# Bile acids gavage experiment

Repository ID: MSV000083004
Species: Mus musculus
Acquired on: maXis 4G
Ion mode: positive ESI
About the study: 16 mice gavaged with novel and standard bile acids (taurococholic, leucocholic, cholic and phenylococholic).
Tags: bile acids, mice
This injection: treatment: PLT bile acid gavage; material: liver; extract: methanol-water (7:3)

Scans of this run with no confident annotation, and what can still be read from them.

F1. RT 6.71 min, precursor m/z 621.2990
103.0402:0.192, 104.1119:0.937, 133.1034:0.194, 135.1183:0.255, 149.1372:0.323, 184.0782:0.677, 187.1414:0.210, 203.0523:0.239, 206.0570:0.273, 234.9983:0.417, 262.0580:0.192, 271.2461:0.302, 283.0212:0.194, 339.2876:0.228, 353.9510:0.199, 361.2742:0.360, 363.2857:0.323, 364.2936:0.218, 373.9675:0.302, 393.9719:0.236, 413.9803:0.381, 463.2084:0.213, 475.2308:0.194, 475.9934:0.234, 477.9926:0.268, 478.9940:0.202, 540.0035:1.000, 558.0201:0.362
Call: Composition C29H50O12P+; not identified further. A better scan would help confirm this. Much of the strong signal is not assigned to this ion.

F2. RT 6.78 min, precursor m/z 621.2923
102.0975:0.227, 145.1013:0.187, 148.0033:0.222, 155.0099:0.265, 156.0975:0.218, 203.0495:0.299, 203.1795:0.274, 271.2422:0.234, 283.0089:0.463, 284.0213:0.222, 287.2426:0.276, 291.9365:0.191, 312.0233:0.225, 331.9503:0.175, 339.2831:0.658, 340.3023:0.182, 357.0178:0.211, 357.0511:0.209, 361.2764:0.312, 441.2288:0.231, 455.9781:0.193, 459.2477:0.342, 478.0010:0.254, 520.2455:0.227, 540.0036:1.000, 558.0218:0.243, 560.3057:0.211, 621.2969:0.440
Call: Small ions: 145.1013 C11H13+. No confident formula. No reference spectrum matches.

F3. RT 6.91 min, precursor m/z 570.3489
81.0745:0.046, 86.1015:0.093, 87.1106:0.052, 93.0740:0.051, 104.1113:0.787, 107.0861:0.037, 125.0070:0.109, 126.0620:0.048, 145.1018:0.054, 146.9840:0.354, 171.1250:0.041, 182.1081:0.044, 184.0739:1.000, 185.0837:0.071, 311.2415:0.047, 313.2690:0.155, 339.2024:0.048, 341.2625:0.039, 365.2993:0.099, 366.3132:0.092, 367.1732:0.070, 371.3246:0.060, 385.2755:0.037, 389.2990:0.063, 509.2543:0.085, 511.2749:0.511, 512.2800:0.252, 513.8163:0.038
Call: Composition C28H54NNaO7P+; not identified further.

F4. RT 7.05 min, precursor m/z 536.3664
86.1023:0.069, 98.9882:0.047, 104.1108:0.323, 111.1226:0.048, 125.0070:0.153, 135.0012:0.099, 135.1156:0.055, 155.0195:0.057, 184.0751:1.000, 195.0054:0.055 "C5H8O6P+", 204.9795:0.048, 233.0864:0.050, 394.8311:0.050, 449.1916:0.077, 521.3396:0.063, 536.3737:0.126 "C27H55NO7P+ precursor"
Call: Probably LPC 19:1, C27H54NO7P, as [M+H]+. Confidence 0.71.

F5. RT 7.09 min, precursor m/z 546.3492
91.0622:0.028, 95.0940:0.052, 97.1044:0.035, 104.1106:0.113, 125.0033:0.026, 146.9835:1.000 "C4H4O4P+", 164.9918:0.033, 176.9899:0.028, 184.0744:0.430, 185.0697:0.029, 249.2605:0.036, 285.2936:0.036, 322.2281:0.028, 322.9614:0.030, 339.2847:0.067, 340.2932:0.025, 341.3042:0.674 "C21H41O3+", 342.3023:0.097 "C20H40NO3+", 361.2706:0.025, 365.2802:0.026, 474.2229:0.029, 475.2037:0.036, 485.2621:0.186, 486.2643:0.049, 487.2783:0.377 "C23H45NaO7P+", 488.2753:0.062 "C22H44NNaO7P+", 489.2914:0.036, 546.3508:0.127 "C26H54NNaO7P+ precursor"
Call: Probably LPC 18:0, C26H54NO7P, as [M+Na]+. Confidence 0.75.

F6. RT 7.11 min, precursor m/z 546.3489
83.0768:0.030, 86.1012:0.071, 95.0892:0.033, 104.1099:0.112, 109.1027:0.044, 111.1248:0.029, 119.0820:0.025, 146.9821:1.000 "C2H5NaO4P+", 147.9837:0.064, 148.9845:0.033, 164.9940:0.064, 184.0709:0.270, 187.1670:0.030, 240.1022:0.038, 246.9845:0.027, 267.2628:0.032, 285.2744:0.073, 303.2841:0.026, 339.2887:0.027, 340.2917:0.029, 341.2320:0.024, 341.2989:0.629, 342.3011:0.238, 485.2602:0.039, 486.2644:0.044, 487.2682:0.337, 488.2693:0.078, 546.3430:0.115
Call: Probably LPC 18:0, C26H54NO7P, as [M+Na]+. Confidence 0.72.

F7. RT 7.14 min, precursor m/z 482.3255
81.0666:0.021, 95.0809:0.063, 97.1038:0.020, 98.9854:0.042 "H4O4P+", 109.0911:0.036, 109.1125:0.030, 121.1084:0.022, 123.1145:0.035, 124.0198:0.029, 155.0155:0.093, 173.0194:0.050, 208.9918:0.023, 247.2359:0.025, 250.2500:0.026, 269.8925:0.024, 285.2588:0.023, 310.3001:0.271, 311.3109:0.055, 312.3025:0.023, 341.2992:1.000, 342.3043:0.283, 343.3010:0.039
Call: Ion formula probably C23H49NO7P+. Another ion of the same compound would help confirm this. Confidence 0.58.

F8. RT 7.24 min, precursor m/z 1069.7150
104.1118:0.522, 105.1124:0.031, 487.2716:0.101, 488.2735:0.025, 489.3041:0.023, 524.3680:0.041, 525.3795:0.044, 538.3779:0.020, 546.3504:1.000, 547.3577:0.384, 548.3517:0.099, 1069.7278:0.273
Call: Composition C52H108N2NaO14P2+; not identified further. Another ion of the same compound would help confirm this. Much of the strong signal is not assigned to this ion.

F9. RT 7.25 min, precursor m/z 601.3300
85.1075:0.032, 86.1030:0.052, 98.9876:0.049, 104.1128:0.107, 121.0912:0.033, 155.0127:0.152, 173.0234:0.073, 184.0717:0.065, 203.0150:0.037, 267.2709:0.041, 335.1734:0.045, 339.2835:0.101, 341.3050:1.000 "C21H41O3+", 341.9414:0.041, 342.3094:0.295, 343.3167:0.057, 430.1257:0.033, 546.3461:0.046, 598.3093:0.037
Call: Tentatively the lipid LPI 18:0 (C27H53O12P, [M+H]+). A better scan would help confirm this. Confidence 0.56.

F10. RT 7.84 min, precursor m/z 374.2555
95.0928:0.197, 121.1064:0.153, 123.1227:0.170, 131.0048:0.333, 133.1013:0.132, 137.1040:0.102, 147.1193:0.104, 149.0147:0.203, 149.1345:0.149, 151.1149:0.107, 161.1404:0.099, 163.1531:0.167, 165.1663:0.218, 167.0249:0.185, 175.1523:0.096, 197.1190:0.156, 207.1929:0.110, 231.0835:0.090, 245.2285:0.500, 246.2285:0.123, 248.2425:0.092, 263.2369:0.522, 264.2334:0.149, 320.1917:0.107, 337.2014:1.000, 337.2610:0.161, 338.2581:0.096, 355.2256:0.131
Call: Small ions: 161.1404 C6H17N4O+, 133.1013 C10H13+. No confident formula. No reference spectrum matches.

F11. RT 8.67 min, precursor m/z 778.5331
86.1026:0.024, 115.0742:0.020, 146.9837:0.166 "C4H4O4P+", 184.0744:1.000, 185.0766:0.025, 441.2379:0.026, 595.4532:0.024, 599.4977:0.044, 723.5020:0.035, 778.5280:0.025
Call: C44H77NO8P+; most likely C44H76NO8P as [M+H]+. No structure assigned. Likely class: Glycerophospholipids. Confidence 0.91.

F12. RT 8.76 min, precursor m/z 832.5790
86.0971:0.078 "C5H12N+", 87.0606:0.058, 103.0807:0.071, 131.0900:0.078, 146.9817:0.237, 154.0872:0.050 "C8H12NO2+", 164.9917:0.083, 183.1161:0.059, 184.0746:1.000, 191.1172:0.051, 199.0888:0.053, 235.1433:0.057, 285.1472:0.051, 301.2115:0.051, 445.2811:0.059, 463.1414:0.050, 573.4968:0.050, 627.5522:0.073, 649.5162:0.250, 650.5127:0.058, 650.5609:0.119, 651.5306:0.117, 672.6683:0.058, 773.5049:0.243, 774.4990:0.059, 775.5096:0.059, 828.5795:0.067, 832.5815:0.483 "C48H83NO8P+ precursor"
Call: C48H83NO8P+; most likely C48H82NO8P as [M+H]+. No structure assigned. Likely class: Glycerophospholipids. Confidence 0.80.

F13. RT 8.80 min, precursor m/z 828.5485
124.0453:0.051, 133.0841:0.111, 137.0603:0.052 "C8H9O2+", 146.9848:0.087 "C4H4O4P+", 147.1040:0.088, 153.0543:0.058 "C8H9O3+", 166.1040:0.062, 184.0742:1.000, 185.0781:0.057, 191.1311:0.080, 196.1371:0.056, 202.1173:0.050, 206.1424:0.051, 319.1807:0.047, 422.8605:0.065, 439.2122:0.049, 445.1197:0.049, 479.2812:0.062, 544.9898:0.064, 629.3972:0.053 "C37H58O6P+", 643.4576:0.065, 649.5186:0.064, 757.5842:0.065, 767.4822:0.067, 769.4766:0.106 "C45H70O8P+", 773.5100:0.169 "C45H74O8P+", 826.5668:0.075, 828.5489:0.115 "C48H79NO8P+ precursor"
Call: Ion formula probably C48H79NO8P+. Likely class: Glycerophospholipids. Confidence 0.76.

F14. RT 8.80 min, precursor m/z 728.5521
101.0798:0.045, 111.0843:0.040, 125.0073:0.037, 128.0852:0.041, 133.0950:0.038, 138.0990:0.035, 146.9851:0.105 "C4H4O4P+", 171.1049:0.039, 173.1167:0.034, 184.0749:1.000, 185.0761:0.072, 213.1076:0.051, 252.1510:0.033, 253.1699:0.041, 279.2832:0.042, 296.1076:0.033, 339.2852:0.186, 340.2918:0.036, 363.3140:0.039, 364.2602:0.036, 365.3093:0.055, 507.3380:0.038, 542.4899:0.088, 544.4880:0.034, 595.3569:0.035, 666.4975:0.049, 667.4805:0.033, 728.5620:0.059 "C41H79NO7P+ precursor"
Call: C41H79NO7P+; most likely C41H78NO7P as [M+H]+. No structure assigned. Confidence 0.76.

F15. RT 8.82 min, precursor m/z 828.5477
89.0638:0.062, 97.0227:0.056, 132.9864:0.056, 133.0913:0.092, 146.9853:0.305 "C4H4O4P+", 147.1041:0.056, 184.0739:1.000, 191.1296:0.140 "C9H19O4+", 235.1514:0.057, 295.1549:0.098 "C16H23O5+", 297.2118:0.054, 307.1447:0.060 "C17H24O3P+", 643.4660:0.071 "C36H68O7P+", 644.4550:0.062, 645.4794:0.175, 649.5004:0.072, 714.9329:0.056, 765.4913:0.063 "C46H70O7P+", 767.4672:0.154, 769.4656:0.100, 770.4742:0.069 "C44H69NO8P+", 771.4841:0.070, 773.5114:0.104 "C45H74O8P+", 783.5562:0.059, 793.4197:0.054, 825.6529:0.057, 826.5315:0.084, 828.5385:0.241
Call: C48H79NO8P+; most likely C48H78NO8P as [M+H]+. No structure assigned. Likely class: Glycerophospholipids. Confidence 0.77.

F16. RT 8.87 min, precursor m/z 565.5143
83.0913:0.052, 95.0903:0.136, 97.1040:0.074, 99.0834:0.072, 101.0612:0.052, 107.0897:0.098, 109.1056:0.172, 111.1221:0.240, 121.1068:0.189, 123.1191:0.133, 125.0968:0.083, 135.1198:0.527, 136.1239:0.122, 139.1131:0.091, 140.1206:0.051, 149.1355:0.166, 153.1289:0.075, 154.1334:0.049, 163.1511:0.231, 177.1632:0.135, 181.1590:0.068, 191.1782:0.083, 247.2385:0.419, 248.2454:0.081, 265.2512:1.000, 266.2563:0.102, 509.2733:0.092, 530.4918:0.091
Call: Ion formula probably C36H69O4+. A better scan would help confirm this. Much of the strong signal is not assigned to this ion.

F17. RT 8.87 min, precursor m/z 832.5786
86.1033:0.229, 146.9849:1.000 "C4H4O4P+", 184.0744:0.923, 207.9950:0.080, 489.2359:0.071 "C25H39NaO6P+", 627.5109:0.055, 627.5551:0.103, 628.5426:0.086, 629.5390:0.089, 630.5544:0.064, 645.4832:0.258, 646.4790:0.154, 647.4851:0.072, 649.5180:0.801, 650.5162:0.345, 651.5292:0.207, 652.5862:0.064, 769.4759:0.137, 770.4824:0.193, 771.4910:0.105, 773.5078:0.742 "C43H75NaO8P+", 774.5068:0.252 "C42H74NNaO8P+", 775.5188:0.160 "C42H75NNaO8P+•", 776.5365:0.083, 828.5447:0.176, 829.5560:0.282, 830.5631:0.119, 832.5819:0.848 "C46H84NNaO8P+ precursor"
Call: Ion formula probably C46H84NNaO8P+. Likely class: Glycerophospholipids. Confidence 0.61.

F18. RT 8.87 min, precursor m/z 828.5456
86.1004:0.167, 133.0887:0.196, 146.9842:1.000 "C4H4O4P+", 164.9939:0.044, 177.1172:0.043, 184.0773:0.791, 327.2466:0.054, 489.2430:0.049, 621.4965:0.060 "C36H71NaO4P+", 622.4763:0.053, 623.4972:0.278, 643.4734:0.390, 644.4689:0.057, 645.4843:0.875, 646.4915:0.300, 647.4901:0.115, 649.5187:0.402, 650.5128:0.061, 757.5566:0.044, 767.4610:0.292, 768.4697:0.164, 769.4711:0.548, 770.4731:0.228, 771.4814:0.064, 773.4579:0.042, 773.5044:0.129 "C43H75NaO8P+", 826.5357:0.265, 828.5541:0.652 "C46H80NNaO8P+ precursor"
Call: Probably PC 38:6, C46H80NO8P, as [M+Na]+. Confidence 0.76.

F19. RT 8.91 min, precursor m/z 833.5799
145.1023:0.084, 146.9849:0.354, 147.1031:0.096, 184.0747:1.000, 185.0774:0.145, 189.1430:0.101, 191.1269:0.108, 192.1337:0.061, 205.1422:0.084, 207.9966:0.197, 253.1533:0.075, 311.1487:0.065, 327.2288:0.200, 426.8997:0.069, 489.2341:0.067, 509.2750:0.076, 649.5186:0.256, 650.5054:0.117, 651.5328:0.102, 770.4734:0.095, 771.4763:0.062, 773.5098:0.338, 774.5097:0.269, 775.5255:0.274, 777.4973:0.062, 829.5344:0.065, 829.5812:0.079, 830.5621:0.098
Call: Tentatively the lipid PC 40:7 (C48H82NO8P, [M+H]+). What was isolated is the M+1 isotope of that ion. Confidence 0.61.
